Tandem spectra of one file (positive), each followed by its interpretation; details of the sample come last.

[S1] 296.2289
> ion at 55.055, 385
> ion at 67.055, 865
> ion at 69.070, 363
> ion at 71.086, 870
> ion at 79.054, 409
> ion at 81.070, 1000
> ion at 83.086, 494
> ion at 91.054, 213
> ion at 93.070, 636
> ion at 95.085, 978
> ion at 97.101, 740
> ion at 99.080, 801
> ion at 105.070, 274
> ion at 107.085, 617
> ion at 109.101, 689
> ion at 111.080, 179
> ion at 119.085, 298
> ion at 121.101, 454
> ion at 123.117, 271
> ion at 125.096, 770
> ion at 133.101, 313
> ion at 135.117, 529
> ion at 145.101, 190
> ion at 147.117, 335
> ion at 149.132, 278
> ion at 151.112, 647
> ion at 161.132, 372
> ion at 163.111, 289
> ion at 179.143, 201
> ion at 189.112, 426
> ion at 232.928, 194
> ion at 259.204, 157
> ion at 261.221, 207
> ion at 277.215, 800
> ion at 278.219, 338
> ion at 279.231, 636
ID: Likely formula C18H30O3 ([M+H]+, ion C18H31O3+). What was isolated is the M+1 isotope of that ion. Estimated probability 0.79. Observed at 222 s.

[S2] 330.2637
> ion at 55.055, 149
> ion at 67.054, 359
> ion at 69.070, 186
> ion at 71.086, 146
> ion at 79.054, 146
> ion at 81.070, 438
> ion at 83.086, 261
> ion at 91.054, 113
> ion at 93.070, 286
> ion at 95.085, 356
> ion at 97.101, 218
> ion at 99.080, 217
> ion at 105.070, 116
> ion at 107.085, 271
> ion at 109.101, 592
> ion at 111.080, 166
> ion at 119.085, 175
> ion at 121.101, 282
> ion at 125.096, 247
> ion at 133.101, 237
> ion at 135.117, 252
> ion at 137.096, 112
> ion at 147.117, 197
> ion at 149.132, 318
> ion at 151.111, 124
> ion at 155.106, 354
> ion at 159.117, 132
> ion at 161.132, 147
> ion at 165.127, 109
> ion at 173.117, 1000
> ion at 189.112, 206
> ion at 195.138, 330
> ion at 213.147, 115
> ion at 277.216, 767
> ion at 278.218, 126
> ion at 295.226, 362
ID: Losses from the precursor: H2O + NH3 to 295.226. Peaks explained: 295.226 C18H31O3+, 277.216 C18H29O2+, 173.117 C9H17O3+, 109.101 C8H13+, 81.070 C6H9+, 67.054 C5H7+. A weak lead: FA 18:2;O2, C18H32O4, [M+NH4]+. Estimated probability 0.51. Observed at 228 s.

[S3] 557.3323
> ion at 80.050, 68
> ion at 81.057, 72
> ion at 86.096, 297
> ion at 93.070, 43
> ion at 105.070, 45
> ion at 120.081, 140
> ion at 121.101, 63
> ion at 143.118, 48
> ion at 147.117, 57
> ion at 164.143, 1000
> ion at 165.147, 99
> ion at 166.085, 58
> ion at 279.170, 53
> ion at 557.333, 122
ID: By mass alone: 164.143 C11H18N+, 120.081 C8H10N+, 86.096 C5H12N+, 80.050 C5H6N+. No formula scored well. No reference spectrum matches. Observed at 247 s.

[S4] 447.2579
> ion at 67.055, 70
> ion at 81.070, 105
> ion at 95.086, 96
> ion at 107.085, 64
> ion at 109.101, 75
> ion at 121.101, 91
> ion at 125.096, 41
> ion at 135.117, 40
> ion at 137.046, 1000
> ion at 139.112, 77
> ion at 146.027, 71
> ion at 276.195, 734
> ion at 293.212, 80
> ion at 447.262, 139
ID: By mass alone: 109.101 C8H13+, 95.086 C7H11+, 81.070 C6H9+, 67.055 C5H7+. No formula scored well. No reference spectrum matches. Observed at 248 s.

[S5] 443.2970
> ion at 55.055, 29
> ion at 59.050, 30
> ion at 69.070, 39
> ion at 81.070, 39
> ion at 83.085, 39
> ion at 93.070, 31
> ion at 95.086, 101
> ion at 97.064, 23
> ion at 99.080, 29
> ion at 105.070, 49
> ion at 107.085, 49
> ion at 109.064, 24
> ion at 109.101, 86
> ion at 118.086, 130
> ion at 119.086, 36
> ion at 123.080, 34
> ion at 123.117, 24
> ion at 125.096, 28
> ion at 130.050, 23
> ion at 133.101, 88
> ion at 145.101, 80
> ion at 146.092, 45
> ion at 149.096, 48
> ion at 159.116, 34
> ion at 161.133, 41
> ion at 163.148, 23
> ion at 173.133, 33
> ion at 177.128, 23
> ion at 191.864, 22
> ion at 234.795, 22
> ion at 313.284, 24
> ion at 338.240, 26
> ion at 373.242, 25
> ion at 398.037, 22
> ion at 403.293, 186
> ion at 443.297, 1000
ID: By mass alone: 161.133 C12H17+, 145.101 C11H13+, 133.101 C10H13+, 118.086 C5H12NO2+, 109.101 C8H13+, 95.086 C7H11+, 81.070 C6H9+, 69.070 C5H9+. No formula scored well. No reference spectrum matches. Observed at 251 s.

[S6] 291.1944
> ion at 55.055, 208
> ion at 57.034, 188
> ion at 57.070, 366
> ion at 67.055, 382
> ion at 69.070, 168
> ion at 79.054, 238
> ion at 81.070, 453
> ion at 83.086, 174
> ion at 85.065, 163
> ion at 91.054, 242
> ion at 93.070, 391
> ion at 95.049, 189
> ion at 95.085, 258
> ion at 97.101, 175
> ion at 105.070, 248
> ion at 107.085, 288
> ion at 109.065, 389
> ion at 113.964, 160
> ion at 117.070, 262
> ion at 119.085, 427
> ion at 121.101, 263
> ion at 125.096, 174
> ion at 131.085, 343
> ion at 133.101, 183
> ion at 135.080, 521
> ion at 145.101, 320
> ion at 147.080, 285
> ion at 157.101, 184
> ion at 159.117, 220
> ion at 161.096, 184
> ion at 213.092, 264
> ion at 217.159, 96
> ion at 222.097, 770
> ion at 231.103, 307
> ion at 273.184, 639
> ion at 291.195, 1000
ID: Losses from the precursor: H2O to 273.184. Fragments: 273.184 C18H25O2+, 135.080 C9H11O+, 119.085 C9H11+, 81.070 C6H9+. The ion is C18H27O3+. Estimated probability 1.00. Observed at 254 s.

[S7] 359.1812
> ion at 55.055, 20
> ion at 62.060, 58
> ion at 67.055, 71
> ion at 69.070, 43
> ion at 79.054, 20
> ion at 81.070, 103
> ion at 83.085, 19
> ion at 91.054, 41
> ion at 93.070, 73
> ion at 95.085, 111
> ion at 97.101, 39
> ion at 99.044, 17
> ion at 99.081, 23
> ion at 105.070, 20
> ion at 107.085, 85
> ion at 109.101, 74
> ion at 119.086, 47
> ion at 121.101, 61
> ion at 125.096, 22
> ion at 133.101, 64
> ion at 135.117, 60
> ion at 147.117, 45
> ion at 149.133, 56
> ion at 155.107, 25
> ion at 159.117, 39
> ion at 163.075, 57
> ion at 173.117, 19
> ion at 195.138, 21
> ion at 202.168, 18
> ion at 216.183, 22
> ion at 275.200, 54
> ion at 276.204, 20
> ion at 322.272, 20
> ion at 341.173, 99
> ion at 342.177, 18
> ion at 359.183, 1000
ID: Losses from the precursor: H2O to 341.173. Main product ions: 341.173 C19H26NaO4+, 95.085 C7H11+, 81.070 C6H9+. Best ion formula, uncertain: C19H28NaO5+. Estimated probability 0.54. Observed at 259 s.

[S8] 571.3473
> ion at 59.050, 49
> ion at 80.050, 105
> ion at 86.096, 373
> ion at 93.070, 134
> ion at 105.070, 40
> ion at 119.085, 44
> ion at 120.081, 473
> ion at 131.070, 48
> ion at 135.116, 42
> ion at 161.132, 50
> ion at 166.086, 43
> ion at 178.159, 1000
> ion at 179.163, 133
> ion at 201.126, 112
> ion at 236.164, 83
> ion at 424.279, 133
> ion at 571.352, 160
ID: By mass alone: 120.081 C8H10N+, 93.070 C7H9+, 86.096 C5H12N+, 80.050 C5H6N+. No formula scored well. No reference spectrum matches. Observed at 261 s.

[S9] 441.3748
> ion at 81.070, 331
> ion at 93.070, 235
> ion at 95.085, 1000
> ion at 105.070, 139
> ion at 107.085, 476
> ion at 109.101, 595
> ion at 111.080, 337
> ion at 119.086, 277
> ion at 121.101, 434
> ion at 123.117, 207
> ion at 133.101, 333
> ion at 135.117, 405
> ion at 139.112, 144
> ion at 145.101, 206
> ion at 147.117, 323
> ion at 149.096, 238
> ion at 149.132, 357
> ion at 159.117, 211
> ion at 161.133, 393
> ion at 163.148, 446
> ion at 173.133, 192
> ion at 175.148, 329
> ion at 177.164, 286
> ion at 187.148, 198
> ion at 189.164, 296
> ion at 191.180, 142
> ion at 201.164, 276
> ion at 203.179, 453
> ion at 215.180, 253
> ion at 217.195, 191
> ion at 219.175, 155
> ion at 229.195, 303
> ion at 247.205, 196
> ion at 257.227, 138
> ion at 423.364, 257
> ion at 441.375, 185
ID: Losses from the precursor: H2O to 423.364. The ion is C30H49O2+. Class: Prenol lipids. This scan alone may not settle the call. Estimated probability 0.98. Observed at 266 s.

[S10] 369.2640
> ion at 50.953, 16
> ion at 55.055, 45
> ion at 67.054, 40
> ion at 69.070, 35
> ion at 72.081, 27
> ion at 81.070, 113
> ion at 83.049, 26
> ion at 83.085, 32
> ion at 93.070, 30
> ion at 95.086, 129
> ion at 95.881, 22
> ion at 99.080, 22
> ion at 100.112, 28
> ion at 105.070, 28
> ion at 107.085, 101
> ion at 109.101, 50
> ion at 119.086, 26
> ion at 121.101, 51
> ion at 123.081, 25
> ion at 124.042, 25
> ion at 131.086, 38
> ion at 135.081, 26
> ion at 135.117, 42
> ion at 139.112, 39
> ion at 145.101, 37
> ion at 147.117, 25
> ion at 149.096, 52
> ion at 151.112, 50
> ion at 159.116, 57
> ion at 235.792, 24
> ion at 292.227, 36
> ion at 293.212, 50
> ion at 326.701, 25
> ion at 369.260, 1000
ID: Main product ions: 159.116 C12H15+, 107.085 C8H11+, 95.086 C7H11+, 81.070 C6H9+. Best ion formula, uncertain: C21H37O5+. Estimated probability 0.53. Observed at 275 s.

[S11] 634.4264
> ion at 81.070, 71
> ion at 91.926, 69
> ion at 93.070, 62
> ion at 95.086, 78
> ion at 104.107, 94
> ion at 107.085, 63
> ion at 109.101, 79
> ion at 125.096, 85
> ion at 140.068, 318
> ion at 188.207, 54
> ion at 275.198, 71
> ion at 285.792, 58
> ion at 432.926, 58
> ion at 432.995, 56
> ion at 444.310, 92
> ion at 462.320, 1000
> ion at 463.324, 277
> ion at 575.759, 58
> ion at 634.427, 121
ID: Best ion formula, uncertain: C36H60NO8+. Another ion of the same compound would help confirm this. Estimated probability 0.54. Observed at 276 s.

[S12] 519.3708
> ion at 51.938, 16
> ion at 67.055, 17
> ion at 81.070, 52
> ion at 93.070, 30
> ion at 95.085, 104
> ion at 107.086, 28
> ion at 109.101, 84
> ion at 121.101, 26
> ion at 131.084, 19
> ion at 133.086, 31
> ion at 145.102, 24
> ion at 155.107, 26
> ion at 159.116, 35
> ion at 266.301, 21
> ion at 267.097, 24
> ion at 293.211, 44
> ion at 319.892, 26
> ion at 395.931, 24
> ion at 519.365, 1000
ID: Best ion formula, uncertain: C31H51O6+. This scan alone may not settle the call. Estimated probability 0.72. Observed at 276 s.

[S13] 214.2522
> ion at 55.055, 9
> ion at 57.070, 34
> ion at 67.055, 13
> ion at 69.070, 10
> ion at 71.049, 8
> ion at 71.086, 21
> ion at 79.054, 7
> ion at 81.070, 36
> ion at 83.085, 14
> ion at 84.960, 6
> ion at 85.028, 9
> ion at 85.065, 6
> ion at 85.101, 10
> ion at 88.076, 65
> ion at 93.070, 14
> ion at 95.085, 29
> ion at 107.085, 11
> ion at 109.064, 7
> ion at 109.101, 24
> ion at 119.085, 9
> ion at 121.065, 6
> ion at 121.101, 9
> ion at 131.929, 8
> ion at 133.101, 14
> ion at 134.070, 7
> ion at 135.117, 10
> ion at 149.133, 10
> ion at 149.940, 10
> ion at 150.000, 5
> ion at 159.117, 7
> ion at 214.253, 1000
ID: Peaks explained: 83.085 C6H11+, 71.086 C5H11+, 57.070 C4H9+. The ion is C14H32N+. Observed at 291 s.

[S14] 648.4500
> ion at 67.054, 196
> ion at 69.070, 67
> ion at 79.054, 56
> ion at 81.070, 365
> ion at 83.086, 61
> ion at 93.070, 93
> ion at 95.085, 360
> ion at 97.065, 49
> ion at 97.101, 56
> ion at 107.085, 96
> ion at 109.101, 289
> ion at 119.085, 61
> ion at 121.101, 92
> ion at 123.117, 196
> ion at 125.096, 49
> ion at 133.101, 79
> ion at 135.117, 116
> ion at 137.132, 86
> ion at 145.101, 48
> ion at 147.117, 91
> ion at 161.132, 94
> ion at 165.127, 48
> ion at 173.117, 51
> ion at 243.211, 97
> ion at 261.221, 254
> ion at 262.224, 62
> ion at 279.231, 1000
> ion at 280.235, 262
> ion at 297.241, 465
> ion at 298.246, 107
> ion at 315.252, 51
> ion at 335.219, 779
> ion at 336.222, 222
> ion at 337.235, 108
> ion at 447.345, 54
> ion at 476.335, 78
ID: By mass alone: 147.117 C11H15+, 137.132 C10H17+, 123.117 C9H15+, 109.101 C8H13+, 95.085 C7H11+, 93.070 C7H9+, 81.070 C6H9+, 67.054 C5H7+. No formula scored well. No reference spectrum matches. Observed at 294 s.

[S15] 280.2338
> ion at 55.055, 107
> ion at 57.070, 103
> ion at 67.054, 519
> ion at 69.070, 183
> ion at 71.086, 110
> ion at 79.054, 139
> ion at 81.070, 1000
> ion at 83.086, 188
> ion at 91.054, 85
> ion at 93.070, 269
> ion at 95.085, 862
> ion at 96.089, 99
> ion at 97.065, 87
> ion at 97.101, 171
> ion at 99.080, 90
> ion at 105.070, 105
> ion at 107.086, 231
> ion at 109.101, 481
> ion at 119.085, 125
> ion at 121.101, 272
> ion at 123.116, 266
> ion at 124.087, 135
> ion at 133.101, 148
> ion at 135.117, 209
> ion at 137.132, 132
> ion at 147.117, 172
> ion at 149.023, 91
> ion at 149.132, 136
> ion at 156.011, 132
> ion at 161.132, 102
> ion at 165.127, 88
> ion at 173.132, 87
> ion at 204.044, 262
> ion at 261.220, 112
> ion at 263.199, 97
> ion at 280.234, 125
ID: Best ion formula, uncertain: C18H31O2+. What was isolated is the M+1 isotope of that ion. Estimated probability 0.58. Observed at 295 s.

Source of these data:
Species: Mus musculus
Acquired on: Q Exactive
Method: C18 UHPLC, Q Exactive, positive mode
Material: feces
Strain: C57BL/6N
Study: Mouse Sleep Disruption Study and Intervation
Keywords: Sleep Disruption
